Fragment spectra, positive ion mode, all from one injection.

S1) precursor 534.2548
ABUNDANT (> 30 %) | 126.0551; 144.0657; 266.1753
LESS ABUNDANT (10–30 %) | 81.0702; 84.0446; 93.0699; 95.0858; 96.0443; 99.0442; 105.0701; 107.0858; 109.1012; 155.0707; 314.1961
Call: Peaks explained: 314.1961 C16H28NO5+, 266.1753 C15H24NO3+, 155.0707 C8H11O3+, 144.0657 C6H10NO3+, 126.0551 C6H8NO2+, 96.0443 C5H6NO+. Tentative composition C24H40NO12+. Confidence 0.82. Retention time: 9.8 min.

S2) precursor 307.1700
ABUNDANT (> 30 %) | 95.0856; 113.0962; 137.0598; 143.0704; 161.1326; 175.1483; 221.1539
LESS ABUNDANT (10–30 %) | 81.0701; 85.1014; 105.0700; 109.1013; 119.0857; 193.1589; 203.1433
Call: Formula candidates: C21H23O2+ 0.85. If C21H23O2+: fragments: 161.1326 C12H17+, 95.0856 C7H11+. Retention time: 9.9 min.

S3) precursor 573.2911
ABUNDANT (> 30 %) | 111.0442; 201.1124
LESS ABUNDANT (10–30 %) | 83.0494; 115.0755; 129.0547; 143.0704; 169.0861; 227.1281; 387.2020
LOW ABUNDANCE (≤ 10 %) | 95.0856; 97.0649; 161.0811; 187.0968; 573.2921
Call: Tentative composition C28H45O12+. This ion alone may not settle the call. Confidence 0.75. Retention time: 9.6 min.

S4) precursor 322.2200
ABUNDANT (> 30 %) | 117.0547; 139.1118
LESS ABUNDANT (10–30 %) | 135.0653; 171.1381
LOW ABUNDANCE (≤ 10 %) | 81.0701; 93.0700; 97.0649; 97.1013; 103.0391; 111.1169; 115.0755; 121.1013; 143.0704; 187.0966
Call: By mass alone: 139.1118 C9H15O+, 121.1013 C9H13+, 117.0547 C5H9O3+, 103.0391 C4H7O3+, 81.0701 C6H9+. Retention time: 9.7 min.

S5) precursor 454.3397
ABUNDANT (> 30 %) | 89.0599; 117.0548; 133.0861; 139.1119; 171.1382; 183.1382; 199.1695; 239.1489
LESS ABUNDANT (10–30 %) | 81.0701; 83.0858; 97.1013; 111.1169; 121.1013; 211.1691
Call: By mass alone: 171.1382 C10H19O2+, 139.1119 C9H15O+, 133.0861 C6H13O3+, 117.0548 C5H9O3+, 89.0599 C4H9O2+. Commonly read as 133.0861 (polyethylene glycol unit), 89.0599 (polyethylene glycol unit), though other structures fit. Retention time: 9.7 min.

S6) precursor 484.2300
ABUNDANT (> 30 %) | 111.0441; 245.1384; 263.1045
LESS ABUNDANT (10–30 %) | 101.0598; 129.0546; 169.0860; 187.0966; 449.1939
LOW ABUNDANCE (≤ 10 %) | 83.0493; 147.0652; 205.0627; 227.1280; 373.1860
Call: Neutral losses: H2O + NH3 to 449.1939. By mass alone: 129.0546 C6H9O3+, 111.0441 C6H7O2+, 101.0598 C5H9O2+, 83.0493 C5H7O+. Retention time: 9.5 min.

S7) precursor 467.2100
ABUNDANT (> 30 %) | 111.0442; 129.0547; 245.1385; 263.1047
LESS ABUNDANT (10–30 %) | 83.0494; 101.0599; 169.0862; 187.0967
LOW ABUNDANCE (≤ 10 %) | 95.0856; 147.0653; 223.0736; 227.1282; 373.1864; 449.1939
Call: By mass alone: 169.0862 C9H13O3+, 129.0547 C6H9O3+, 111.0442 C6H7O2+, 101.0599 C5H9O2+, 83.0494 C5H7O+. Retention time: 9.5 min.

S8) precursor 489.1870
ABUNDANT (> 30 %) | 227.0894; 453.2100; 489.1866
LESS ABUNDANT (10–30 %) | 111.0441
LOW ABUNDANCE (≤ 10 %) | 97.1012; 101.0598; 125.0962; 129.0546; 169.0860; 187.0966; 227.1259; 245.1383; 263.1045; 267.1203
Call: Likely formula C21H35ClO9 ([M+Na]+, ion C21H35ClNaO9+). Confidence 0.75. Retention time: 9.5 min.

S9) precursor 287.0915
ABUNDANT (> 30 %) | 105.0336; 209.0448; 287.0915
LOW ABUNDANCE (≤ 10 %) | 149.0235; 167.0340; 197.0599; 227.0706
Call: Peaks explained: 227.0706 C14H11O3+, 209.0448 C10H9O5+, 105.0336 C7H5O+. Tentatively methyl 2-(4-benzoyl-3-hydroxyphenoxy)acetate, COC(=O)COc1ccc(C(=O)c2ccccc2)c(O)c1 (C16H14O5, [M+H]+). Class: Benzene and substituted derivatives. Confidence 0.63. Retention time: 9.7 min.
Candidates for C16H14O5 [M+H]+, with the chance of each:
- methyl 2-(4-benzoyl-3-hydroxyphenoxy)acetate, COC(=O)COc1ccc(C(=O)c2ccccc2)c(O)c1 0.63
- none of these 0.37

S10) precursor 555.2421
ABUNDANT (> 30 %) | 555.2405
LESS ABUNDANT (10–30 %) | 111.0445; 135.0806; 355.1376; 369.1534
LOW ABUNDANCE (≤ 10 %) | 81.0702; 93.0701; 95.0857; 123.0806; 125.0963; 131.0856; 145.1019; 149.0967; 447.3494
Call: Main product ions: 369.1534 C16H26NaO8+, 355.1376 C15H24NaO8+, 135.0806 C9H11O+, 111.0445 C6H7O2+. Tentative composition C25H40NaO12+. Confidence 0.56. Retention time: 9.4 min.

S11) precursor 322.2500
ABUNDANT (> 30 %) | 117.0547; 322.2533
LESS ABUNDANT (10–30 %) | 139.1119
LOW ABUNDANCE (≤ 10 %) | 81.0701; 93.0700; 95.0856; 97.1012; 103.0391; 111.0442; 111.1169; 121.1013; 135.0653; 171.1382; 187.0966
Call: By mass alone: 139.1119 C9H15O+, 121.1013 C9H13+, 117.0547 C5H9O3+, 103.0391 C4H7O3+, 81.0701 C6H9+. Retention time: 9.4 min.

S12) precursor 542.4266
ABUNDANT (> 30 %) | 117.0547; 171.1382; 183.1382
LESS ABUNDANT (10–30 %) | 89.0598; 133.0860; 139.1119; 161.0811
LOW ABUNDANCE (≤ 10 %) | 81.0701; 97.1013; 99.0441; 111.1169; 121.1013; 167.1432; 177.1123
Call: Likely formula C27H56O9 ([M+NH4]+, ion C27H60NO9+). This scan alone may not settle the call. Confidence 0.91. Retention time: 9.5 min.

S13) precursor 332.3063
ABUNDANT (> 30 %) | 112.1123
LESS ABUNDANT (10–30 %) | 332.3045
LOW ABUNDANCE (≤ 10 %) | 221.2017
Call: Fragment formulas: 221.2017 C14H25N2+, 112.1123 C7H14N+. Tentative composition C21H38N3+. Confidence 0.81. Retention time: 9.4 min.

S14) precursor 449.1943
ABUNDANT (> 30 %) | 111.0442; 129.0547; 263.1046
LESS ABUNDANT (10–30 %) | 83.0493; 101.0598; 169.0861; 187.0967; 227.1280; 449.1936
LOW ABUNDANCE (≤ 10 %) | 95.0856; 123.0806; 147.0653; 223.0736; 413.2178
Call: Likely formula C22H34O7 ([M+K]+, ion C22H34KO7+). This scan alone may not settle the call. Confidence 0.73. Retention time: 9.5 min.

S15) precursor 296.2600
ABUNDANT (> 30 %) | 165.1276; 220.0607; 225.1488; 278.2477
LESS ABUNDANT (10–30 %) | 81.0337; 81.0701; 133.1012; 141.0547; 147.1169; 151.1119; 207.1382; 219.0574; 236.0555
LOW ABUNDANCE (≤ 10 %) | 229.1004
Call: Main product ions: 278.2477 C18H32NO+, 165.1276 C11H17O+, 133.1012 C10H13+. Tentative composition C18H34NO2+. Confidence 0.70. Retention time: 9.4 min.

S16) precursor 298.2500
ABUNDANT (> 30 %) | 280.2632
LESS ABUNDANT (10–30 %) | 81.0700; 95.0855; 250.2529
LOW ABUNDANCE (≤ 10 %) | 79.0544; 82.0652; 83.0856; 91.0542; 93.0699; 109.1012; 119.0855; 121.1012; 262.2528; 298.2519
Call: By mass alone: 95.0855 C7H11+, 93.0699 C7H9+, 83.0856 C6H11+, 81.0700 C6H9+, 79.0544 C6H7+. Retention time: 9.6 min.

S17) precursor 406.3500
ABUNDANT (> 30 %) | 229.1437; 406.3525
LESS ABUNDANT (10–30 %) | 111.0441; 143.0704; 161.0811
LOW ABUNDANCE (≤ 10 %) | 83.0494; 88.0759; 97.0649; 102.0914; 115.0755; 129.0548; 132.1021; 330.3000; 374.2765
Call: By mass alone: 161.0811 C7H13O4+, 143.0704 C7H11O3+, 115.0755 C6H11O2+, 111.0441 C6H7O2+, 102.0914 C5H12NO+. Retention time: 9.8 min.

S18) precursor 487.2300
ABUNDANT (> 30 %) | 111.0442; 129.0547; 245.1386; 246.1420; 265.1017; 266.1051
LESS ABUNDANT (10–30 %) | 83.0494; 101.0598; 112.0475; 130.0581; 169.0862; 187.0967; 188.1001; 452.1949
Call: By mass alone: 169.0862 C9H13O3+, 129.0547 C6H9O3+, 111.0442 C6H7O2+, 101.0598 C5H9O2+, 83.0494 C5H7O+. Retention time: 9.5 min.

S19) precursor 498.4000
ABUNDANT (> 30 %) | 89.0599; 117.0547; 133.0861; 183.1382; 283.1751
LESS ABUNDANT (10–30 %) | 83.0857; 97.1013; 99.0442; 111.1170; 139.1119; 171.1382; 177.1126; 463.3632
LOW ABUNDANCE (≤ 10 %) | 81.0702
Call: Likely formula C25H52O8 ([M+NH4]+, ion C25H56NO8+). This scan alone may not settle the call. Confidence 0.76. Retention time: 9.6 min.
Candidates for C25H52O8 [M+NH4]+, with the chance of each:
- CCCCCCCCCCCC(O)COCCOCCOCCOCCOCCOCCO (in silico) 0.07
- CCCCCCCCCCCOCCOCCOCCOCCOCCOCCOCCO 0.03
- none of these 0.90

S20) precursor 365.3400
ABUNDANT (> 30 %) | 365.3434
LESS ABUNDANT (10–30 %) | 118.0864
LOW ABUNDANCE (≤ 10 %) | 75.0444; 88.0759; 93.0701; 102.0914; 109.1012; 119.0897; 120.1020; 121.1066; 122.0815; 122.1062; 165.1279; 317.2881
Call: By mass alone: 122.0815 C4H12NO3+, 120.1020 C5H14NO2+, 118.0864 C5H12NO2+, 102.0914 C5H12NO+, 88.0759 C4H10NO+. Retention time: 9.4 min.

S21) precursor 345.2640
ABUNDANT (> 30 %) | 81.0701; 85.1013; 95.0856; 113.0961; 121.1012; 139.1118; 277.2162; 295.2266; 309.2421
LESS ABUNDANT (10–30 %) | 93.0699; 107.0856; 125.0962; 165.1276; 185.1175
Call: Main product ions: 277.2162 C18H29O2+, 113.0961 C7H13O+. Tentatively the lipid FA 18:1;O3 methyl ester (C19H36O5, [M+H]+). Confidence 0.54. Retention time: 9.6 min.

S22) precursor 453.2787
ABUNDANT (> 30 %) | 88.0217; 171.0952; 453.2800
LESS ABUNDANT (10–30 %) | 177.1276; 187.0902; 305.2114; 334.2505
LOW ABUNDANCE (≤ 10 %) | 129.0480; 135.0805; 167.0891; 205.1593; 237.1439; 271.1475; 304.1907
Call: Formula candidates: C24H41N2O4S+ 0.87. Top candidate: [M+H]+ of C24H40N2O4S. If C24H41N2O4S+: fragment formulas: 305.2114 C19H29O3+, 187.0902 C8H15N2OS+, 177.1276 C12H17O+, 171.0952 C8H15N2S+, 129.0480 C5H9N2S+, 88.0217 C3H6NS+. Retention time: 9.8 min.

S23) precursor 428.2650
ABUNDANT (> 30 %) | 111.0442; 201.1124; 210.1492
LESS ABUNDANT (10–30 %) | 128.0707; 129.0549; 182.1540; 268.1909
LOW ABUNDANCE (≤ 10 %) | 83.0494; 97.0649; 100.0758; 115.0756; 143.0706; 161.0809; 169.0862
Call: Fragments: 210.1492 C12H20NO2+, 201.1124 C10H17O4+, 128.0707 C6H10NO2+, 111.0442 C6H7O2+. Tentative composition C22H38NO7+. Confidence 0.84. Retention time: 9.4 min.

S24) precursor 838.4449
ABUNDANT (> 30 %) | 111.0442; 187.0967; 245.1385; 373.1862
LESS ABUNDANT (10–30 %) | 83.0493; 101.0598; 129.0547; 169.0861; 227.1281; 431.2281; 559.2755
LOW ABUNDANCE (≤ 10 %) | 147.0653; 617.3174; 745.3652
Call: Peaks explained: 373.1862 C18H29O8+, 245.1385 C12H21O5+, 227.1281 C12H19O4+, 187.0967 C9H15O4+, 169.0861 C9H13O3+, 111.0442 C6H7O2+. Likely formula C39H64O18 ([M+NH4]+, ion C39H68NO18+). Confidence 0.82. Retention time: 9.8 min.

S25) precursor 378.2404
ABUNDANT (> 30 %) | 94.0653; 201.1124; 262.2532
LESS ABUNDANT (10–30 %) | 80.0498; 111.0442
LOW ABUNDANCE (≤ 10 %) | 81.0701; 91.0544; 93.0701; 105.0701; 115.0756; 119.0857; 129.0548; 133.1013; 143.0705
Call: Tentative composition C18H37NO5P+. Retention time: 9.4 min.

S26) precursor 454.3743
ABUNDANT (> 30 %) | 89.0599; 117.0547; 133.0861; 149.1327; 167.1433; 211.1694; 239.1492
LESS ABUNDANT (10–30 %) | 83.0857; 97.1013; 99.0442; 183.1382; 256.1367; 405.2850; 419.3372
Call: Fragments: 239.1492 C10H23O6+, 133.0861 C6H13O3+, 89.0599 C4H9O2+. Tentatively CCCCCCCCCCCOCCOCCOCCOCCOCCOCCO or a related isomer (C23H48O7, [M+NH4]+). Confidence 0.52. Retention time: 9.5 min.

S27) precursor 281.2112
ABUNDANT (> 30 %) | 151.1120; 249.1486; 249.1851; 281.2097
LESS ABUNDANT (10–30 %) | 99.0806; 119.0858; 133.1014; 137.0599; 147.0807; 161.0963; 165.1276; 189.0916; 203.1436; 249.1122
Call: Neutral losses: CH4O to 249.1851. By mass alone: 165.1276 C11H17O+, 151.1120 C10H15O+, 137.0599 C8H9O2+, 133.1014 C10H13+, 119.0858 C9H11+. Retention time: 9.3 min.

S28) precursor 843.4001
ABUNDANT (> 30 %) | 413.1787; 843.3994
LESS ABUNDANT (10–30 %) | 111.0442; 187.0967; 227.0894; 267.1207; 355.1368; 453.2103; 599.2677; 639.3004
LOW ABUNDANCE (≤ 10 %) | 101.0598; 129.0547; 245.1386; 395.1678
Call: Tentative composition C39H64NaO18+. Confidence 0.64. Retention time: 9.8 min.

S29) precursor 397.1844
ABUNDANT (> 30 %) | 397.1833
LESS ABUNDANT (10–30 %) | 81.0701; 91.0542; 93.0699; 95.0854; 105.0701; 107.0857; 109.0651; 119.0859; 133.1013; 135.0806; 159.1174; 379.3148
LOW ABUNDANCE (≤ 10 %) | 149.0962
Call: Likely formula C18H30O8 ([M+Na]+, ion C18H30NaO8+). This scan alone may not settle the call. Confidence 0.83. Retention time: 9.5 min.

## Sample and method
Source given for the study: environmental samples
Instrument: Q Exactive
Preparation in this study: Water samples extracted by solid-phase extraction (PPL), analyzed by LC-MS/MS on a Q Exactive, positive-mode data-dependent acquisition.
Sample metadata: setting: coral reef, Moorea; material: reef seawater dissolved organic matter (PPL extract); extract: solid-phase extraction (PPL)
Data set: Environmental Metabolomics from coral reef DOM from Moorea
